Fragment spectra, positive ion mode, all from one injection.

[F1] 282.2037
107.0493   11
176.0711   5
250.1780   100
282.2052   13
Mass differences fit CH4O to 250.1780. Retention time: 1023 s.

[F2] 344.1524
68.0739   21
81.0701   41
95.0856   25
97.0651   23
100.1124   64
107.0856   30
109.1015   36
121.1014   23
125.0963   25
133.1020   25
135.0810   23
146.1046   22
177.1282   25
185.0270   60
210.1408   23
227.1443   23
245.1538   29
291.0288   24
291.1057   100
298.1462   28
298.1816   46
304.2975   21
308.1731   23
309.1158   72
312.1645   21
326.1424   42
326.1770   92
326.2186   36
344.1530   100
Mass differences fit H2O to 326.1424, H2O + NH3 to 309.1158, CH2O2 to 298.1462. Fragments with one fitting formula: 135.0810 C9H11O+, 133.1020 C10H13+, 125.0963 C8H13O+, 121.1014 C9H13+, 109.1015 C8H13+, 107.0856 C8H11+, 100.1124 C6H14N+, 97.0651 C6H9O+, 95.0856 C7H11+, 81.0701 C6H9+. Retention time: 1019 s.

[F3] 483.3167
59.0494   100 C3H7O+
117.0548   95 C5H9O3+
117.0911   6 C6H13O2+
Ion formula probably C23H47O10+. Retention time: 1020 s.
Ranked candidates for C23H46O10 [M+H]+: CC(CO)OCC(C)OCC(C)OCC(C)OCC(C)OCC(C)OCC(C)OCC(=O)O (in silico) 0.09 | CC(O)COC(C)COC(C)COC(C)COC(C)COC(C)COC(C)COCC(=O)O (in silico) 0.03 | other 0.88

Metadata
MS platform: Q Exactive HF
Study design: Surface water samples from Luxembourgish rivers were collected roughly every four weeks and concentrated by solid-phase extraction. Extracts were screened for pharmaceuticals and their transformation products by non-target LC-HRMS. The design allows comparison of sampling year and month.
Method: LC-HRMS Q Exactive HF, positive mode
Extract: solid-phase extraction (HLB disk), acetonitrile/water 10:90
Setting: river, Luxembourg monitoring
Material: river surface water
Data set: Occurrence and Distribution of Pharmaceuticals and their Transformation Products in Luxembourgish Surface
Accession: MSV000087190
